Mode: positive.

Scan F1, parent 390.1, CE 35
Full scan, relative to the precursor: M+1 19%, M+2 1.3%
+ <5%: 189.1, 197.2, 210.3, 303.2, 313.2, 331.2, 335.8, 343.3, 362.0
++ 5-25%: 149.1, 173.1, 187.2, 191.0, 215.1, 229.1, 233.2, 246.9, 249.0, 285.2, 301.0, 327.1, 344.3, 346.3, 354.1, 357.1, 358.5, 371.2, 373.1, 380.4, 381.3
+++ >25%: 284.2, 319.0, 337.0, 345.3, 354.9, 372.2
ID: Ion formula probably C16H24NO10+. This spectrum alone may not be enough to confirm it. Observed at 1266 s.

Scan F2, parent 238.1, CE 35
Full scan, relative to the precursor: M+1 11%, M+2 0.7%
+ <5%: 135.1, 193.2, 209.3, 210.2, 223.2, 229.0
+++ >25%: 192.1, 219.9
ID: Ion formula probably C11H12NO5+. This spectrum alone may not be enough to confirm it. Observed at 1267 s.

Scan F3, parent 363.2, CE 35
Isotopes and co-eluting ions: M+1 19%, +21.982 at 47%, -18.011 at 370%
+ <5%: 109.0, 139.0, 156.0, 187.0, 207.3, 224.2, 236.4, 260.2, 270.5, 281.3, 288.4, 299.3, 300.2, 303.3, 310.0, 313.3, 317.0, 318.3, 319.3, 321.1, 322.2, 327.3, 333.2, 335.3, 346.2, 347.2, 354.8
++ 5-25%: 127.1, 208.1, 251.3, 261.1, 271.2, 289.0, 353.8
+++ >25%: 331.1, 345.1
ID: Ion formula probably C18H23N2O6+. This spectrum alone may not be enough to confirm it. Observed at 1269 s.

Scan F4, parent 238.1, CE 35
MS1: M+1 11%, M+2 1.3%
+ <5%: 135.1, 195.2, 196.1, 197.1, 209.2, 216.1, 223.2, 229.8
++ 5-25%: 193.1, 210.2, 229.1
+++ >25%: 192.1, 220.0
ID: Ion formula probably C11H12NO5+. This spectrum alone may not be enough to confirm it. Observed at 1270 s.

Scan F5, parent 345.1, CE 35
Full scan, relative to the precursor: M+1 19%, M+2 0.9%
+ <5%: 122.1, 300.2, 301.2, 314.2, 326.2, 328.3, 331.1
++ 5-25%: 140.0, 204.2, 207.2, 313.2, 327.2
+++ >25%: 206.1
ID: Ion formula probably C18H21N2O5+. This spectrum alone may not be enough to confirm it. Observed at 1271 s.

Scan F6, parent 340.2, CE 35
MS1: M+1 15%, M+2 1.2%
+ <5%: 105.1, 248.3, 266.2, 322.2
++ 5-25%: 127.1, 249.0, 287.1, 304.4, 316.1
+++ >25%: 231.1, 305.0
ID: Ion formula probably C13H26NO9+. This spectrum alone may not be enough to confirm it. Observed at 1278 s.

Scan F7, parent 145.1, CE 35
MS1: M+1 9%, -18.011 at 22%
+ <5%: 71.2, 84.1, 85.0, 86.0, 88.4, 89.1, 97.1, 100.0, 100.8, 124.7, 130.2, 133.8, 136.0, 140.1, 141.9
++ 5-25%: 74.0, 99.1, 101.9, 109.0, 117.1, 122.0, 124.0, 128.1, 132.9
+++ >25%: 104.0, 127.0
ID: Ion formula probably C8H17O2+. This spectrum alone may not be enough to confirm it. Observed at 1279 s.

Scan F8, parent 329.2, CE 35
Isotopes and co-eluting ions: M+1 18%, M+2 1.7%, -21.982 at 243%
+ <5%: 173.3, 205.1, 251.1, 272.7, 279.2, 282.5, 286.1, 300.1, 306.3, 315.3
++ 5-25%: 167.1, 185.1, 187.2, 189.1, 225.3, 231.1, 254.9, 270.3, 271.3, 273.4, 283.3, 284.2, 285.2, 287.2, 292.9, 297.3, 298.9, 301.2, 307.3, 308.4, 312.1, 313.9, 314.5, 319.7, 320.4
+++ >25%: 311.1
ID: Ion formula probably C14H26NaO7+. This spectrum alone may not be enough to confirm it. Observed at 1279 s.

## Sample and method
Listed for the study as a whole: Medicago truncatula, blank sample
MS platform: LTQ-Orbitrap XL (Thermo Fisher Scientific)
This injection: organism: Medicago truncatula; tissue: shoot; cultivar: Jemalong A17; treatment: Unlabeled
Dataset: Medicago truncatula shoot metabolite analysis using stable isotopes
